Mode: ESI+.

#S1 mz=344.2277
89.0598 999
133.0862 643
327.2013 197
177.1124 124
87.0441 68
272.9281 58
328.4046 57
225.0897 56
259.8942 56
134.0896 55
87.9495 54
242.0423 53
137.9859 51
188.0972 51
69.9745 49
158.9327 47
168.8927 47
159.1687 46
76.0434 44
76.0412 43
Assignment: Tentatively heptaethylene glycol, OCCOCCOCCOCCOCCOCCOCCO (C14H30O8, [M+NH4]+). This ion alone may not settle the call. RT = 0.1 min.
Assigned peaks: m/z 87.0441 C4H7O2+ | m/z 89.0598 C4H9O2+ | m/z 133.0862 C6H13O3+ | m/z 177.1124 C8H17O4+ (C6H17NO4 lost) | m/z 327.2013 C14H31O8+ (NH3 lost)

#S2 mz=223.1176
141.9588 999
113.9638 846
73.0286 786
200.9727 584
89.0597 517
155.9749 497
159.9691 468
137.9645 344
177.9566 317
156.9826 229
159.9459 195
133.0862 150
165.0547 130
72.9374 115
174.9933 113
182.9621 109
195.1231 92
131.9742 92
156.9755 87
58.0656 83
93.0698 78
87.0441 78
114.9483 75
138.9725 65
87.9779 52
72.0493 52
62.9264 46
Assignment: Ion formula C9H19O6+; adduct and structure open. Some main peaks are unassigned, so the spectrum may be mixed. RT = 0.1 min

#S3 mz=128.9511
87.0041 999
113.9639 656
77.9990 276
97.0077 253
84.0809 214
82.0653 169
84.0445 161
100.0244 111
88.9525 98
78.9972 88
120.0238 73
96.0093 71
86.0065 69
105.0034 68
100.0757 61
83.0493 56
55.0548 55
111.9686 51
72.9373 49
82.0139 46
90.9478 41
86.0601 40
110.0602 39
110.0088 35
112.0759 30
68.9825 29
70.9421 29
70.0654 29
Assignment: Unknown. RT = 0.3 min

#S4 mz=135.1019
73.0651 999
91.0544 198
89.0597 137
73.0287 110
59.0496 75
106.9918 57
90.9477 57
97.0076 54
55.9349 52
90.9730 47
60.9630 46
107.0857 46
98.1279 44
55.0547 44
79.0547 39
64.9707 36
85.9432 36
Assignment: [M+H]+ of C6H14O3, probably 2-(2-Ethoxyethoxy)ethanol, CCOCCOCCO. Likely class: Organooxygen compounds. This scan alone may not settle the call. RT = 2.0 min.
Assigned peaks: m/z 55.0547 C4H7+ (C2H8O3 lost) | m/z 59.0496 C3H7O+ (C3H8O2 lost) | m/z 73.0287 C3H5O2+ (C3H10O lost) | m/z 73.0651 C4H9O+ (C2H6O2 lost) | m/z 89.0597 C4H9O2+ (C2H6O lost)
Possible structures for C6H14O3 [M+H]+ (probability): 2-(2-Ethoxyethoxy)ethanol, CCOCCOCCO: 0.77 | other: 0.23

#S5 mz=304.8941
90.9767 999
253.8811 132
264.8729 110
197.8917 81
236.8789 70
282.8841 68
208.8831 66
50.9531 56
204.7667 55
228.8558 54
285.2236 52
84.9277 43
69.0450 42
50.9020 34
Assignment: Likely inorganic or metal-containing ion. RT = 2.2 min

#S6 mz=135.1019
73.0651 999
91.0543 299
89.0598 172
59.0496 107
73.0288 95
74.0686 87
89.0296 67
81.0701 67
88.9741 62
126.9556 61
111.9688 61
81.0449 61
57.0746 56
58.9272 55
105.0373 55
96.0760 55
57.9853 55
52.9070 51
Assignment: [M+H]+ of C6H14O3, probably 2-(2-Ethoxyethoxy)ethanol, CCOCCOCCO. Likely class: Organooxygen compounds. This scan alone may not settle the call. RT = 2.5 min.
Assigned peaks: m/z 59.0496 C3H7O+ (C3H8O2 lost) | m/z 73.0288 C3H5O2+ (C3H10O lost) | m/z 73.0651 C4H9O+ (C2H6O2 lost) | m/z 81.0701 C6H9+ (3 H2O lost) | m/z 89.0598 C4H9O2+ (C2H6O lost)
Possible structures for C6H14O3 [M+H]+ (probability): 2-(2-Ethoxyethoxy)ethanol, CCOCCOCCO: 0.77 | other: 0.23

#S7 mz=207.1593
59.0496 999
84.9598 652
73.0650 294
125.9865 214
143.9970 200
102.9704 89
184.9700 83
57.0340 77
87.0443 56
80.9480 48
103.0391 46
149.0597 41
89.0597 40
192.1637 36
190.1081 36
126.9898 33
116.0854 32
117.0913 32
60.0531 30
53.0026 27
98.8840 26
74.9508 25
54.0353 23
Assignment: Ion C10H23O4+, likely [M+H]+ of C10H22O4; structure open. Likely class: Organooxygen compounds. RT = 2.7 min.
Assigned peaks: m/z 57.0340 C3H5O+ (C7H18O3 lost) | m/z 59.0496 C3H7O+ (C7H16O3 lost) | m/z 73.0650 C4H9O+ (C6H14O3 lost) | m/z 87.0443 C4H7O2+ (C6H16O2 lost) | m/z 103.0391 C4H7O3+ (C6H16O lost)
Possible structures for C10H22O4 [M+H]+ (probability): COCC(C)OCC(C)OCC(C)O: 0.30 | 3-[3-(3-methoxypropoxy)propoxy]propan-1-ol, COCCCOCCCOCCCO: 0.04 | 2-[2-(2-methoxypropoxy)propoxy]propan-1-ol, COC(C)COC(C)COC(C)CO: 0.04 | 1-[2-(2-methoxypropoxy)propoxy]propan-2-ol, COC(C)COC(C)COCC(C)O: 0.03 | other: 0.59

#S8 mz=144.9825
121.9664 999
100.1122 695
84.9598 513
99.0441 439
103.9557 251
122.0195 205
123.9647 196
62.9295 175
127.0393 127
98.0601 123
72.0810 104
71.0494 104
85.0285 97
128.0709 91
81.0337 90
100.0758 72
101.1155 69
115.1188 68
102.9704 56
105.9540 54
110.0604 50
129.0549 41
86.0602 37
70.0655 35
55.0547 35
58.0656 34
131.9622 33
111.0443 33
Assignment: Likely inorganic or metal-containing ion. This scan alone may not settle the call. RT = 2.8 min

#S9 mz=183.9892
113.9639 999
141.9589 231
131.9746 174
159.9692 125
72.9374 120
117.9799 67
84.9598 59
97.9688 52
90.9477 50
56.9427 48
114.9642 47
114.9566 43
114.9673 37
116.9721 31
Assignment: Likely inorganic or metal-containing ion. RT = 3.0 min

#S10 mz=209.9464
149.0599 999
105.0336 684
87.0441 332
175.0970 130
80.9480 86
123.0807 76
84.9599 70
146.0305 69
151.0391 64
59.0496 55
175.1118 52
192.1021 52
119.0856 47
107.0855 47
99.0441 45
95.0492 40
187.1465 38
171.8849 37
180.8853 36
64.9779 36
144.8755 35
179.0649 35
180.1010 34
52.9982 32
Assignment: No annotation. RT = 3.1 min

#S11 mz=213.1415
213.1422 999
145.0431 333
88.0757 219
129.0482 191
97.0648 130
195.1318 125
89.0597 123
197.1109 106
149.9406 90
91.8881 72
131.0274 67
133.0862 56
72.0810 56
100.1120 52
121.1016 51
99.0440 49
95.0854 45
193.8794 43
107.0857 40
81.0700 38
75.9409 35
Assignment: Losses from the precursor: H2O to 195.1318. Small ions: 121.1016 C9H13+, 107.0857 C8H11+, 100.1120 C6H14N+, 95.0854 C7H11+, 81.0700 C6H9+, 72.0810 C4H10N+. RT = 3.3 min

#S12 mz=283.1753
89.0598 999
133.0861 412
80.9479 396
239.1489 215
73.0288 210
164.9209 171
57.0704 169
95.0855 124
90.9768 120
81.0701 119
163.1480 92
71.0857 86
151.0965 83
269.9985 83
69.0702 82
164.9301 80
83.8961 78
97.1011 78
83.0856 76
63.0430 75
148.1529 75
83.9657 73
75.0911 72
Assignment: Likely Hexaethylene glycol, OCCOCCOCCOCCOCCOCCO or a close isomer (C12H26O7, [M+H]+). Likely class: Organooxygen compounds. RT = 3.3 min.
Assigned peaks: m/z 57.0704 C4H9+ | m/z 69.0702 C5H9+ | m/z 71.0857 C5H11+ | m/z 73.0288 C3H5O2+ | m/z 81.0701 C6H9+ | m/z 83.0856 C6H11+ | m/z 89.0598 C4H9O2+ (C8H18O5 lost) | m/z 95.0855 C7H11+ (C5H16O7 lost) | m/z 97.1011 C7H13+ (C5H14O7 lost) | m/z 133.0861 C6H13O3+ (C6H14O4 lost) | m/z 151.0965 C6H15O4+ (C6H12O3 lost) | m/z 239.1489 C10H23O6+ (C2H4O lost)
Possible structures for C12H26O7 [M+H]+ (probability): Hexaethylene glycol, OCCOCCOCCOCCOCCOCCO: 0.43 | other: 0.57

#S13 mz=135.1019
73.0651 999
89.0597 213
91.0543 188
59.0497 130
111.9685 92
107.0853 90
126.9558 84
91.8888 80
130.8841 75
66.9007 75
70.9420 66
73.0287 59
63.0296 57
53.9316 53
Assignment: Tentatively 2-(2-Ethoxyethoxy)ethanol, CCOCCOCCO (C6H14O3, [M+H]+). This spectrum alone may not be enough to confirm it. RT = 3.6 min.
Assigned peaks: m/z 59.0497 C3H7O+ (C3H8O2 lost) | m/z 73.0287 C3H5O2+ (C3H10O lost) | m/z 73.0651 C4H9O+ (C2H6O2 lost) | m/z 89.0597 C4H9O2+ (C2H6O lost)
Possible structures for C6H14O3 [M+H]+ (probability): 2-(2-Ethoxyethoxy)ethanol, CCOCCOCCO: 0.58 | other: 0.42

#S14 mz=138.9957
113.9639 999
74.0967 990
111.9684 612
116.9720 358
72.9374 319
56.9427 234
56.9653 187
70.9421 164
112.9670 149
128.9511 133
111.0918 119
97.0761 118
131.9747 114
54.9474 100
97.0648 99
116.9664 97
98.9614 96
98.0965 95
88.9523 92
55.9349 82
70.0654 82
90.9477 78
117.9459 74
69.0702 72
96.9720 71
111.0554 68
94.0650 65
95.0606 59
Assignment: Likely inorganic or metal-containing ion. RT = 3.8 min

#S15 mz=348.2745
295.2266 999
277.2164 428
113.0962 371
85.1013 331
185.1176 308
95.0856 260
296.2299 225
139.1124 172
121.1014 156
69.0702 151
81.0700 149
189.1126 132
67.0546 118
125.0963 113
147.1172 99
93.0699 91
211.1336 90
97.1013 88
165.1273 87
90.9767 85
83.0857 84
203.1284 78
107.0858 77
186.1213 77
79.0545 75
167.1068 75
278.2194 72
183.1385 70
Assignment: Tentatively the lipid FA 18:1;O3 (C18H34O5, [M+NH4]+). RT = 4.1 min.
Assigned peaks: m/z 67.0546 C5H7+ | m/z 69.0702 C5H9+ | m/z 79.0545 C6H7+ | m/z 81.0700 C6H9+ | m/z 83.0857 C6H11+ | m/z 85.1013 C6H13+ | m/z 93.0699 C7H9+ | m/z 95.0856 C7H11+ | m/z 97.1013 C7H13+ | m/z 107.0858 C8H11+ | m/z 113.0962 C7H13O+ | m/z 121.1014 C9H13+ | m/z 125.0963 C8H13O+ | m/z 139.1124 C9H15O+ | m/z 147.1172 C11H15+ | m/z 165.1273 C11H17O+ (C7H21NO4 lost) | m/z 167.1068 C10H15O2+ (C8H23NO3 lost) | m/z 183.1385 C11H19O2+ (C7H19NO3 lost) | m/z 185.1176 C10H17O3+ (C8H21NO2 lost) | m/z 189.1126 C9H17O4+ (C9H21NO lost) | m/z 203.1284 C10H19O4+ (C8H19NO lost) | m/z 277.2164 C18H29O2+ (H9NO3 lost) | m/z 295.2266 C18H31O3+ (2 H2O + NH3 lost)

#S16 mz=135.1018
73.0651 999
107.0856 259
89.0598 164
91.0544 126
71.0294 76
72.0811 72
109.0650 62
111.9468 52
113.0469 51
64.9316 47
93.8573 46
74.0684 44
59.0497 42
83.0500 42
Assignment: Tentatively 2-(2-Ethoxyethoxy)ethanol, CCOCCOCCO (C6H14O3, [M+H]+). This spectrum alone may not be enough to confirm it. RT = 4.3 min.
Assigned peaks: m/z 59.0497 C3H7O+ (C3H8O2 lost) | m/z 73.0651 C4H9O+ (C2H6O2 lost) | m/z 83.0500 C5H7O+ (CH8O2 lost) | m/z 89.0598 C4H9O2+ (C2H6O lost)
Possible structures for C6H14O3 [M+H]+ (probability): 2-(2-Ethoxyethoxy)ethanol, CCOCCOCCO: 0.53 | other: 0.47

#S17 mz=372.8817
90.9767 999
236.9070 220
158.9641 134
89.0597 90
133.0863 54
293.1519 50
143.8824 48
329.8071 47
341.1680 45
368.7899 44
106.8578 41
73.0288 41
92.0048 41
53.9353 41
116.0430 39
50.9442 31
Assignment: Likely inorganic or metal-containing ion. RT = 4.4 min

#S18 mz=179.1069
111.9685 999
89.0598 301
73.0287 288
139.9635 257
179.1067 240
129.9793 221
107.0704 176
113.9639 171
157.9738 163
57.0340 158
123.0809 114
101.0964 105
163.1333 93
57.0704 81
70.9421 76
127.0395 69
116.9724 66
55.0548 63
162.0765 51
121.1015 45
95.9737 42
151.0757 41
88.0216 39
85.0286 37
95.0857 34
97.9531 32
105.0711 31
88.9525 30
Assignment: Best ion formula, uncertain: C11H15O2+. Some main peaks are unassigned, so the spectrum may be mixed. RT = 4.5 min

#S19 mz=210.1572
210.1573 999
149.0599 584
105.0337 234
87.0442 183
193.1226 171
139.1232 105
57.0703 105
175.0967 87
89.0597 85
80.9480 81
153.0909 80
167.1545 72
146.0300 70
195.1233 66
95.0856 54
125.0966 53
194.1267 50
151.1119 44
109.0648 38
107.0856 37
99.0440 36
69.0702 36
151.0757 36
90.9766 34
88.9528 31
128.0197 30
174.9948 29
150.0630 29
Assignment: Best ion formula, uncertain: C13H21O2+. What was isolated is the M+1 isotope of that ion. RT = 4.5 min

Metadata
MS platform: Q Exactive
Study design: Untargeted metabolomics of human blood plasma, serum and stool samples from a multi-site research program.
Run details: run type: blank
Data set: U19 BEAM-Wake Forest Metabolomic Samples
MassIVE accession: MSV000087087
